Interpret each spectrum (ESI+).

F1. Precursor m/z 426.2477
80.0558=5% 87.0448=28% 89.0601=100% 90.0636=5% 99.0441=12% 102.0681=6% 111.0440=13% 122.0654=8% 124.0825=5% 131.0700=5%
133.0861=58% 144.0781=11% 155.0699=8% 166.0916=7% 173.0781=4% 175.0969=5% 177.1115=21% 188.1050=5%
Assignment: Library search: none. No confident formula. Fragments with one fitting formula: 133.0861 C6H13O3+, 111.0440 C6H7O2+, 99.0441 C5H7O2+, 89.0601 C4H9O2+, 87.0448 C4H7O2+. Often a marker: 133.0861 (polyethylene glycol unit), 89.0601 (polyethylene glycol unit); isomers are possible. Elutes at 163 s.

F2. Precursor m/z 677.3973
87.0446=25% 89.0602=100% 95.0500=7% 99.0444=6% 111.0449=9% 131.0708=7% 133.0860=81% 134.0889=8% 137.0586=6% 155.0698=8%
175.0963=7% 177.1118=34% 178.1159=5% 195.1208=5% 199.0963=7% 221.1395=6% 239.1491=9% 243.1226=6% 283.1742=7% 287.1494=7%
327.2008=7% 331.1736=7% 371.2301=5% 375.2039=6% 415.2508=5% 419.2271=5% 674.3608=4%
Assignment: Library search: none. No confident formula. Fragments with one fitting formula: 133.0860 C6H13O3+, 131.0708 C6H11O3+, 111.0449 C6H7O2+, 99.0444 C5H7O2+, 95.0500 C6H7O+, 89.0602 C4H9O2+, 87.0446 C4H7O2+. Often a marker: 133.0860 (polyethylene glycol unit), 89.0602 (polyethylene glycol unit); isomers are possible. Elutes at 169 s.

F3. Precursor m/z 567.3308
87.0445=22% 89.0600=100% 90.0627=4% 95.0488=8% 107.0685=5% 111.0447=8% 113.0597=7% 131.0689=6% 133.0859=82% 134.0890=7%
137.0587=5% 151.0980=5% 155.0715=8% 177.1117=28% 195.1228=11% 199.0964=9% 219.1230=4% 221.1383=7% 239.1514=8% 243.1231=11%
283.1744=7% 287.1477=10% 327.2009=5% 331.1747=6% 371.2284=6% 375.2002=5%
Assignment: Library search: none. No confident formula. Fragments with one fitting formula: 133.0859 C6H13O3+, 113.0597 C6H9O2+, 111.0447 C6H7O2+, 89.0600 C4H9O2+, 87.0445 C4H7O2+. Often a marker: 133.0859 (polyethylene glycol unit), 89.0600 (polyethylene glycol unit); isomers are possible. Elutes at 165 s.

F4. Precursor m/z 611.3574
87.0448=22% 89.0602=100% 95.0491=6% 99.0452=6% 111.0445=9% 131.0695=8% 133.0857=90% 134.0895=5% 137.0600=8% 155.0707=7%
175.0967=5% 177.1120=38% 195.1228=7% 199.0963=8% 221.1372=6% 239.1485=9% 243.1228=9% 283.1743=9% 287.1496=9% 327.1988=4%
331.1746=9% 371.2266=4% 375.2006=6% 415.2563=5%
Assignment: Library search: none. Formula candidates: C36H51O8+ (score 0.74, explains 87%). Top candidate: [M+H]+ of C36H50O8. Under C36H51O8+: assigned ions: 375.2006 C18H31O8+, 331.1746 C16H27O7+, 287.1496 C14H23O6+, 283.1743 C12H27O7+, 243.1228 C12H19O5+, 239.1485 C10H23O6+, 199.0963 C10H15O4+, 195.1228 C8H19O5+, 175.0967 C8H15O4+, 155.0707 C8H11O3+, 137.0600 C8H9O2+, 131.0695 C6H11O3+, 111.0445 C6H7O2+, 95.0491 C6H7O+, 87.0448 C4H7O2+. Elutes at 167 s.

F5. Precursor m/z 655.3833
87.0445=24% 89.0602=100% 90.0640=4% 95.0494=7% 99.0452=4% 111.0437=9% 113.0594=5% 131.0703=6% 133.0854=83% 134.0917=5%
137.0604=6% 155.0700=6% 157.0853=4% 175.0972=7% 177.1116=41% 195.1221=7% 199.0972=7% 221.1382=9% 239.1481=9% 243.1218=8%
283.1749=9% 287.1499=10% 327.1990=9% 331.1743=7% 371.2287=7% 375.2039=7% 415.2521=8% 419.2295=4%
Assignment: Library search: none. No confident formula. Fragments with one fitting formula: 137.0604 C8H9O2+, 131.0703 C6H11O3+, 95.0494 C6H7O+, 89.0602 C4H9O2+, 87.0445 C4H7O2+. Often a marker: 89.0602 (polyethylene glycol unit); isomers are possible. Elutes at 168 s.

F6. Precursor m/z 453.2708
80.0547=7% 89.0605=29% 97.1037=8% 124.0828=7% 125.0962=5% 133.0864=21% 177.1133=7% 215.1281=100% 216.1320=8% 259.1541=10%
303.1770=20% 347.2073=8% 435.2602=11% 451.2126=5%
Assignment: Ion C21H41O10+, likely [M+H]+ of C21H40O10; structure open. Elutes at 175 s.
Annotated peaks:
435.2602 C21H39O9+ (loss of H2O)
347.2073 C17H31O7+ (loss of C4H10O3)
259.1541 C13H23O5+ (loss of C8H18O5)
215.1281 C11H19O4+
177.1133 C8H17O4+
133.0864 C6H13O3+
125.0962 C8H13O+
89.0605 C4H9O2+
Ranked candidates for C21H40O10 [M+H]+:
O=C(O)CCCCCCCC(=O)OCCOCCOCCOCCOCCOCCO (in silico) 20%
not listed 80%

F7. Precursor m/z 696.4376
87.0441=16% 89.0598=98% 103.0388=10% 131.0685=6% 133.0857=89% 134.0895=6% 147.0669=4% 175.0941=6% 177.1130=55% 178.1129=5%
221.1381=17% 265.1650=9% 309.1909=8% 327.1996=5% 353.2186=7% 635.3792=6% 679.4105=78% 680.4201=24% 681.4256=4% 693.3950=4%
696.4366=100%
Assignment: Likely HO-PEG15-OH, OCCOCCOCCOCCOCCOCCOCCOCCOCCOCCOCCOCCOCCOCCOCCO (C30H62O16, [M+NH4]+). Likely class: Organooxygen compounds. Elutes at 161 s.
Annotated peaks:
696.4366 precursor
679.4105 C30H63O16+ (loss of NH3)
353.2186 C16H33O8+ (piece *CCOCCOCCOCCOCCOCCOCCOCCO)
309.1909 C14H29O7+ (piece *CCOCCOCCOCCOCCOCCOCCO)
265.1650 C12H25O6+ (piece *CCOCCOCCOCCOCCOCCO)
221.1381 C10H21O5+ (piece *CCOCCOCCOCCOCCO)
177.1130 C8H17O4+ (piece *CCOCCOCCOCCO)
133.0857 C6H13O3+ (piece *CCOCCOCCO)
103.0388 C4H7O3+
89.0598 C4H9O2+ (piece *CCOCCO)
87.0441 C4H7O2+
Ranked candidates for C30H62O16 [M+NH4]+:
HO-PEG15-OH, OCCOCCOCCOCCOCCOCCOCCOCCOCCOCCOCCOCCOCCOCCOCCO 75%
not listed 25%

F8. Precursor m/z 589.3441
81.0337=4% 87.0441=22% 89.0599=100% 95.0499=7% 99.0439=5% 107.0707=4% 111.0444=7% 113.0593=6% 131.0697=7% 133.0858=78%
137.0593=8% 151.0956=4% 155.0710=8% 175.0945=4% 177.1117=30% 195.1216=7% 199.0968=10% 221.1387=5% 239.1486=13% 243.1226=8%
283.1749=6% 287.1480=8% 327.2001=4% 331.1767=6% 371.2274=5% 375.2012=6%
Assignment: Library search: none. No confident formula. Fragments with one fitting formula: 155.0710 C8H11O3+, 111.0444 C6H7O2+, 95.0499 C6H7O+, 89.0599 C4H9O2+, 87.0441 C4H7O2+. Often a marker: 89.0599 (polyethylene glycol unit); isomers are possible. Elutes at 166 s.

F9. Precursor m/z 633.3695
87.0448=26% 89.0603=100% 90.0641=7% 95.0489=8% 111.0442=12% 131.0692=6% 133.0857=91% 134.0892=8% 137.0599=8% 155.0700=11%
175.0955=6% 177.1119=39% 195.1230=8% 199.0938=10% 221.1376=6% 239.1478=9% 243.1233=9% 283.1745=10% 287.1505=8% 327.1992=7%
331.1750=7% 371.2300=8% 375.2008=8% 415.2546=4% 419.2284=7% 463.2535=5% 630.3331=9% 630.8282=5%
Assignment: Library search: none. No confident formula. Fragments with one fitting formula: 111.0442 C6H7O2+, 89.0603 C4H9O2+, 87.0448 C4H7O2+. Often a marker: 89.0603 (polyethylene glycol unit); isomers are possible. Elutes at 165 s.

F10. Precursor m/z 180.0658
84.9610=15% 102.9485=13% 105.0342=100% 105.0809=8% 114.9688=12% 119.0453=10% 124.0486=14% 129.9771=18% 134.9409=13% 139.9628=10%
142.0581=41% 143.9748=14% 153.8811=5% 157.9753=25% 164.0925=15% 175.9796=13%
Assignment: Tentative composition C9H10NO3+. Much of the strong signal is not assigned to this ion. Elutes at 78 s.

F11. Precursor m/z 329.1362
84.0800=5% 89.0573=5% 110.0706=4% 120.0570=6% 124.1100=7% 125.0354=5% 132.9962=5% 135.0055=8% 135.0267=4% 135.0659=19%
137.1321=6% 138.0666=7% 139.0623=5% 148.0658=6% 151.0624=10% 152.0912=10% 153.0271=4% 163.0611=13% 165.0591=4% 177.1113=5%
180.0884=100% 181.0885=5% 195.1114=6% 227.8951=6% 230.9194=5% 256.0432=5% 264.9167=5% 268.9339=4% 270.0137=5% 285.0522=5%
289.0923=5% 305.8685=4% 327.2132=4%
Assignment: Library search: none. No confident formula. Fragments with one fitting formula: 138.0666 C6H8N3O+, 137.1321 C10H17+. Elutes at 66 s.

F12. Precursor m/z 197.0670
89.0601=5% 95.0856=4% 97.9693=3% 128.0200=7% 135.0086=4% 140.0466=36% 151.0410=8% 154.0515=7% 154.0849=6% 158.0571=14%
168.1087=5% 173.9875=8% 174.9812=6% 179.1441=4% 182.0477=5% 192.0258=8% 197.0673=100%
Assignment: Ion C7H9N4O3+, likely [M+H]+ of C7H8N4O3; structure open. Elutes at 72 s.

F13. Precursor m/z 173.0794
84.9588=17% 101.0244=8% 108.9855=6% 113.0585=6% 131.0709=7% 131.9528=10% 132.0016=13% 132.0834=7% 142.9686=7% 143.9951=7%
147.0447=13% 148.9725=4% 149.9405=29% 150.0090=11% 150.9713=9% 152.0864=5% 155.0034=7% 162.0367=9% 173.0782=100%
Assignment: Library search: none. No confident formula. Precursor loses C2H4O2 to 113.0585. Fragments with one fitting formula: 131.0709 C6H11O3+. Elutes at 92 s.

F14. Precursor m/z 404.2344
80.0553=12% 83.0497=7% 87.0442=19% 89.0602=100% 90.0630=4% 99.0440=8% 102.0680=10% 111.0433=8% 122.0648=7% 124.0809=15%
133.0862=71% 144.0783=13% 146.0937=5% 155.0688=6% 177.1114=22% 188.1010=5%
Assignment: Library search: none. No confident formula. Fragments with one fitting formula: 133.0862 C6H13O3+, 99.0440 C5H7O2+, 89.0602 C4H9O2+, 87.0442 C4H7O2+, 83.0497 C5H7O+. Often a marker: 133.0862 (polyethylene glycol unit), 89.0602 (polyethylene glycol unit); isomers are possible. Elutes at 163 s.

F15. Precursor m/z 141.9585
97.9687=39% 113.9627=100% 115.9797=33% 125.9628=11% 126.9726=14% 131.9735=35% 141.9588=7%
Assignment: Likely inorganic or metal-containing ion. Elutes at 122 s.

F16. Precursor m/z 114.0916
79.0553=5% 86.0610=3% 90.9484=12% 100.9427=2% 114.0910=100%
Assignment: Ion C6H12NO+, likely [M+H]+ of C6H11NO; structure open. Elutes at 45 s.

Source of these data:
Source: Homo sapiens
Instrument: maXis
Preparation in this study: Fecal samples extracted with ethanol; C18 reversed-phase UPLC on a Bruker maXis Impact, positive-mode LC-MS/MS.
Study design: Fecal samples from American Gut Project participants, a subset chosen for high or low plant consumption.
Extract: ethanol
Material: feces
Method: C18 RP-UPLC, Bruker maXis Impact, positive mode
Title: AGP high/low plant consumption subset
Tags: fecal, human
Repository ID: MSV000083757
